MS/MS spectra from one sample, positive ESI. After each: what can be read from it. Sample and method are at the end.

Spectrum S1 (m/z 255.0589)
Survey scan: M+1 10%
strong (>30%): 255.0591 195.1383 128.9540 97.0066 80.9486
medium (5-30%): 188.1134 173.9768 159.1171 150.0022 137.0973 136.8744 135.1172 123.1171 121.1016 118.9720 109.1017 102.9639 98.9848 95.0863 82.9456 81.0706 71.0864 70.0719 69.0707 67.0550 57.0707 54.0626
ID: Not annotated. Eluted at 268 s. Energy setting: 27.5.

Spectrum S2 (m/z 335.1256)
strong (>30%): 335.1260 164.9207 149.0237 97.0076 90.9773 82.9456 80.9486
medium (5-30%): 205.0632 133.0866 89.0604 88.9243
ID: Ion formula C19H20NaO4+; adduct and structure open. This ion alone may not settle the call. Much of the strong signal is not assigned to this ion. The spectrum may be mixed. Eluted at 268 s. Energy setting: 27.5.

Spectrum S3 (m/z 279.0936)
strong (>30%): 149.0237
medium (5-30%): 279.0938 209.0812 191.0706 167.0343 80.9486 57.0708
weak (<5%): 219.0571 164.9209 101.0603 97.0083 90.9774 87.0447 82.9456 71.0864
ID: Ion formula probably C18H16OP+. The call may need more than this one scan. Much of the strong signal is not assigned to this ion. The spectrum may be mixed. Eluted at 269 s. Energy setting: 27.5.

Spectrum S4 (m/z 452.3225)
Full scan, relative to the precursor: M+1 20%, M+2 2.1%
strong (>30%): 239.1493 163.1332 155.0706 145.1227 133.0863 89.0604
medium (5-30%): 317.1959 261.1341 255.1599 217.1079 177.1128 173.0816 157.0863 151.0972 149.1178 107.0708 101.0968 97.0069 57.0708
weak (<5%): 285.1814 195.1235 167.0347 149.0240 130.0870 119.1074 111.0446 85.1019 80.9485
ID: [M+NH4]+ of C22H42O8, probably Bis[2-(2-butoxyethoxy)ethyl] hexandioate, CCCCOCCOCCOC(=O)CCCCC(=O)OCCOCCOCCCC. Eluted at 269 s. Energy setting: 27.5.
Structure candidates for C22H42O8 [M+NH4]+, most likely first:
Bis[2-(2-butoxyethoxy)ethyl] hexandioate, CCCCOCCOCCOC(=O)CCCCC(=O)OCCOCCOCCCC 0.72
not listed 0.28
Fragment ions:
239.1493 C10H23O6+
217.1079 C10H17O5+
195.1235 C8H19O5+
177.1128 C8H17O4+
173.0816 C8H13O4+
163.1332 C8H19O3+ (*OCCOCCOCCCC)
157.0863 C8H13O3+
155.0706 C8H11O3+
151.0972 C6H15O4+
149.1178 C7H17O3+
145.1227 C8H17O2+ (*CCOCCOCCCC)
133.0863 C6H13O3+
107.0708 C4H11O3+
101.0968 C6H13O+ (*CCOCCCC)
89.0604 C4H9O2+
85.1019 C6H13+
57.0708 C4H9+ (*CCCC)

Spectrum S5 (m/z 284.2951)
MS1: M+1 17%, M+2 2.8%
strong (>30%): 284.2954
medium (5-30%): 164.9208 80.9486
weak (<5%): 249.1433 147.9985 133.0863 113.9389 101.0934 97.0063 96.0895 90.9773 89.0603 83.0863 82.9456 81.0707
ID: Ion formula probably C18H38NO+. The call may need more than this one scan. Eluted at 269 s. Energy setting: 27.5.

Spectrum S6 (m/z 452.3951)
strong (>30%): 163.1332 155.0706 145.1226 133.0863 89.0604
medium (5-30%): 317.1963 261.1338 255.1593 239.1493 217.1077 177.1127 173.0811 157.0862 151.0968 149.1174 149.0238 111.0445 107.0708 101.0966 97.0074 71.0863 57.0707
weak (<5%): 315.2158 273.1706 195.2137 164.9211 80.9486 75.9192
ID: Ion C24H54NO6+, likely [M+NH4]+ of C24H50O6; structure open. The spectrum may be mixed. Eluted at 270 s. Energy setting: 27.5.
Structure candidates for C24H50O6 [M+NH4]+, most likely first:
CCCCCCCCCCCCCCOCCOCCOCCOCCOCCO 0.19
CCCCCCCCCCOCCOCCOCCOCCOCCOCCCC 0.09
not listed 0.72
Fragment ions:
239.1493 C10H23O6+
173.0811 C8H13O4+
163.1332 C8H19O3+
157.0862 C8H13O3+
155.0706 C8H11O3+
151.0968 C6H15O4+
149.1174 C7H17O3+
145.1226 C8H17O2+
111.0445 C6H7O2+
107.0708 C4H11O3+
101.0966 C6H13O+
71.0863 C5H11+
57.0707 C4H9+

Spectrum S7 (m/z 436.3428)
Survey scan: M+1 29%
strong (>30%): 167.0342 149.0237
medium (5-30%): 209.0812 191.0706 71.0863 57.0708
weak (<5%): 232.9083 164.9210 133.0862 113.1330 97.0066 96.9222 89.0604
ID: [M+NH4]+ of C26H42O4; a weak lead is Diisononyl phthalate, CC(C)CCCCCCOC(=O)c1ccccc1C(=O)OCCCCCCC(C)C or something close to it. Class: Benzene and substituted derivatives. Eluted at 272 s. Energy setting: 27.5.
Structure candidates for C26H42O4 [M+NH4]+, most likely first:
Diisononyl phthalate, CC(C)CCCCCCOC(=O)c1ccccc1C(=O)OCCCCCCC(C)C 0.27
3-O-pentadecyl 1-O-propyl benzene-1,3-dicarboxylate, CCCCCCCCCCCCCCCOC(=O)c1cccc(C(=O)OCCC)c1 0.03
Dinonyl phthalate, CCCCCCCCCOC(=O)c1ccccc1C(=O)OCCCCCCCCC 0.03
Octyl decyl phthalate, CCCCCCCCCCOC(=O)c1ccccc1C(=O)OCCCCCCCC 0.03
not listed 0.64
Fragment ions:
209.0812 C11H13O4+
191.0706 C11H11O3+
167.0342 C8H7O4+
149.0237 C8H5O3+
113.1330 C8H17+
71.0863 C5H11+
57.0708 C4H9+

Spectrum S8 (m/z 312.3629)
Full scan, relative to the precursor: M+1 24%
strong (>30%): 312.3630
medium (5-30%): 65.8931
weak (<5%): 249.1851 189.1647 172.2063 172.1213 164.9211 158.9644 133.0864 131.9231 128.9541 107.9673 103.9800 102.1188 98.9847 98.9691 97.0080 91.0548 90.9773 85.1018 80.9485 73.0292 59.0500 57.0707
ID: Small ions: 172.2063 C11H26N+, 91.0548 C7H7+, 85.1018 C6H13+, 73.0292 C3H5O2+, 57.0707 C4H9+. Commonly read as 91.0548 (benzyl or tropylium), though other structures fit. Eluted at 272 s. Energy setting: 27.5.

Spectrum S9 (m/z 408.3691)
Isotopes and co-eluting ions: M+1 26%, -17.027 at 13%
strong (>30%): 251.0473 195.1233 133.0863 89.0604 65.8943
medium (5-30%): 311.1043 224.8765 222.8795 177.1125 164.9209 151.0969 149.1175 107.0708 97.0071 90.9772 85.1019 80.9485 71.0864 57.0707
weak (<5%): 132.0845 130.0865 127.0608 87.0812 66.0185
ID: Ion formula probably C22H50NO5+. Eluted at 272 s. Energy setting: 27.5.
Structure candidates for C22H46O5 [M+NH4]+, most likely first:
2-[2-[2-(2-tetradecoxyethoxy)ethoxy]ethoxy]ethanol, CCCCCCCCCCCCCCOCCOCCOCCOCCO 0.39
CCCCCCCCCCCCC(C)OCCOCCOCCOCCO (in silico) 0.03
not listed 0.58
Fragment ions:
195.1233 C8H19O5+
151.0969 C6H15O4+
149.1175 C7H17O3+
107.0708 C4H11O3+
87.0812 C5H11O+
85.1019 C6H13+
71.0864 C5H11+
57.0707 C4H9+

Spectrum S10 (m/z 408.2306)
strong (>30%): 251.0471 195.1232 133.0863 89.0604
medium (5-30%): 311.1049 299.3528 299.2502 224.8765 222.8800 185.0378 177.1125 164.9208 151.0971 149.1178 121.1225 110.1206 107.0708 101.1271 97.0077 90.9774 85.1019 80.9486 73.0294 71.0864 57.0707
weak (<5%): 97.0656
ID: Small ions: 151.0971 C6H15O4+, 149.1178 C7H17O3+, 133.0863 C6H13O3+, 107.0708 C4H11O3+, 89.0604 C4H9O2+, 85.1019 C6H13+, 71.0864 C5H11+, 57.0707 C4H9+. Commonly read as 133.0863 (polyethylene glycol unit), 89.0604 (polyethylene glycol unit), though other structures fit. The spectrum may be mixed. Eluted at 272 s. Energy setting: 27.5.

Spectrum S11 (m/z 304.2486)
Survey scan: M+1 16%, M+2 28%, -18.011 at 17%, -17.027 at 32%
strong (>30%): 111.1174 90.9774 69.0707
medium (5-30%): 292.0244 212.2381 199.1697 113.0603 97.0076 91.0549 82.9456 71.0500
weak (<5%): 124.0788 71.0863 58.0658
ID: Tentatively 2,2,4-Trimethyl-1,3-pentadienol diisobutyrate, CC(C)C(=O)OCC(C)(C)C(OC(=O)C(C)C)C(C)C (C16H30O4, [M+NH4]+). Class: Carboxylic acids and derivatives. Eluted at 273 s. Energy setting: 27.5.
Structure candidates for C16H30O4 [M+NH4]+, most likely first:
2,2,4-Trimethyl-1,3-pentadienol diisobutyrate, CC(C)C(=O)OCC(C)(C)C(OC(=O)C(C)C)C(C)C 0.61
not listed 0.39
Fragment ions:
212.2381 C14H30N+ (C2H4O4 lost)
199.1697 C12H23O2+ (C4H11NO2 lost)
113.0603 C6H9O2+ (C10H25NO2 lost)
111.1174 C8H15+ (C8H19NO4 lost)
91.0549 C7H7+
71.0863 C5H11+
71.0500 C4H7O+
69.0707 C5H9+

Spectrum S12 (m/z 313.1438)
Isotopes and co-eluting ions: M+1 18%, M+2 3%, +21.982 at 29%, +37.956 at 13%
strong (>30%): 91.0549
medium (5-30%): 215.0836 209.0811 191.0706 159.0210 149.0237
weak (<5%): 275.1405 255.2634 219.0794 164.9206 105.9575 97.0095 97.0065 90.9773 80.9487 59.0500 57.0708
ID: [M+H]+ of C19H20O4; probably Benzyl butyl phthalate, CCCCOC(=O)c1ccccc1C(=O)OCc1ccccc1 or a near isomer. Class: Benzene and substituted derivatives. Eluted at 275 s. Energy setting: 27.5.
Structure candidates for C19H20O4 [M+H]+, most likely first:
Benzyl butyl phthalate, CCCCOC(=O)c1ccccc1C(=O)OCc1ccccc1 0.83
not listed 0.17
Fragment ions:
209.0811 C11H13O4+ (C8H8 lost)
191.0706 C11H11O3+ (C8H10O lost)
149.0237 C8H5O3+ (C11H16O lost)
91.0549 C7H7+

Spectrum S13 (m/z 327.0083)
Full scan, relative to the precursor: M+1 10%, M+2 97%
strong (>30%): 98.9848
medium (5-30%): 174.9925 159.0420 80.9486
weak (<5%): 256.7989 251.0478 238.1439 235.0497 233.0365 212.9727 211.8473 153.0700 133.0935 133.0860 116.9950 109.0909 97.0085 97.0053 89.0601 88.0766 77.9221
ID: Ion formula probably C9H19Cl3O4P+. Eluted at 275 s. Energy setting: 27.5.

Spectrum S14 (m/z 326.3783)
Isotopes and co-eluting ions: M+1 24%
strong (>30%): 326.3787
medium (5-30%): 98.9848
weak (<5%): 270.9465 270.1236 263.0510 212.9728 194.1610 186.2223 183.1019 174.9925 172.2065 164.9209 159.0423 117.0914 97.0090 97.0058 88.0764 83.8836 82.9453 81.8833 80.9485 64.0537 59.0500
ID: Small ions: 172.2065 C11H26N+, 117.0914 C6H13O2+, 88.0764 C4H10NO+, 59.0500 C3H7O+. Eluted at 275 s. Energy setting: 27.5.

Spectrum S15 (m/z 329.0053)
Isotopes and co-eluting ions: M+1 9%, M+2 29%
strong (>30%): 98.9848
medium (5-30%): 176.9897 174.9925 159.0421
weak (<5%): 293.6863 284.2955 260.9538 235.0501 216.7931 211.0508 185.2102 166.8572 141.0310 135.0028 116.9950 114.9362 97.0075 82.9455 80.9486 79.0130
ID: Ion formula probably C9H19Cl3O4P+. What was isolated is the M+2 isotope of that ion. Eluted at 275 s. Energy setting: 27.5.

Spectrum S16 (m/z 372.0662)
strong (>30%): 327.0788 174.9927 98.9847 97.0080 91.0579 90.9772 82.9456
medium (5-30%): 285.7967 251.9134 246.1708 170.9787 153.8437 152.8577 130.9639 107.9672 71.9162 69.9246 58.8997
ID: Reads as inorganic or metal-containing ion. The spectrum may be mixed. Eluted at 275 s. Energy setting: 27.5.

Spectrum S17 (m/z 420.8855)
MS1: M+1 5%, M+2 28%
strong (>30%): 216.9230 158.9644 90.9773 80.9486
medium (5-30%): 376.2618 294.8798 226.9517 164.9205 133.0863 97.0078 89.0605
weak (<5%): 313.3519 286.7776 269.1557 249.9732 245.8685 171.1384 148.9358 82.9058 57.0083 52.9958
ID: Reads as inorganic or metal-containing ion. Eluted at 276 s. Energy setting: 27.5.

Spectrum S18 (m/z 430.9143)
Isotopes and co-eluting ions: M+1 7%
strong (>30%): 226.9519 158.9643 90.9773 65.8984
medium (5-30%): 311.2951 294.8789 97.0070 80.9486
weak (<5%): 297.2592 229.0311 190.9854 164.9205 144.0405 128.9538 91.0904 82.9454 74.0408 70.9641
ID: Reads as salt cluster ion (C6H6O12Na7+). Eluted at 276 s. Energy setting: 27.5.

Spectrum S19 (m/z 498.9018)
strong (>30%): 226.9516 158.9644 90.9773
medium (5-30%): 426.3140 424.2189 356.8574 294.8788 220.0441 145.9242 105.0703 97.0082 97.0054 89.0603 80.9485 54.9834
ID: Reads as salt cluster ion (C7H3O10F6Na6+). Eluted at 276 s. Energy setting: 27.5.

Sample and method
Organism or sample type: Homo sapiens
Mass spectrometer: Thermo Q Exactive Orbitrap
Preparation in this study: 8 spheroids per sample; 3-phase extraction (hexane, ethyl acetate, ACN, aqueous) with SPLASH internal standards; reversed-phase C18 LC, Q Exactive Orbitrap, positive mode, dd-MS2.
Extract: hexane phase
Strain: TERT-hWA
Treatment: adipogenic differentiation cocktail
Material: Adipocyte spheroids
Time: day 19
Method: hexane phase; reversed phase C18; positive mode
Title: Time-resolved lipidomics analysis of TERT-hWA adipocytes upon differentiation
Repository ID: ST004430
